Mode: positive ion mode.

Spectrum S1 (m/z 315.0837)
99.0444; 5% = C5H7O2+ / 107.0494; 3% = C7H7O+ / 149.0239; 3% / 149.0597; 5% = C9H9O2+ / 167.0678; 68% = C7H12NaO3+ / 168.0711; 6% / 315.0836; 100% = C15H16NaO6+ precursor
ID: C15H16NaO6+; most likely C15H16O6 as [M+Na]+. No structure assigned. Elutes at 3.3 min.

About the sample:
Organism listed for the study: Bike
Mass spectrometer: Q Exactive
Preparation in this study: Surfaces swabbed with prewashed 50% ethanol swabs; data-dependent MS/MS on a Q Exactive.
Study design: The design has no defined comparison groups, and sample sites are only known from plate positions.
Material: swab of bike, helmet or lock surface
Setting: bike and helmet surfaces
Extract: 50% ethanol swab
Study: Wide MS Course Human Habitat Group 1
Accession: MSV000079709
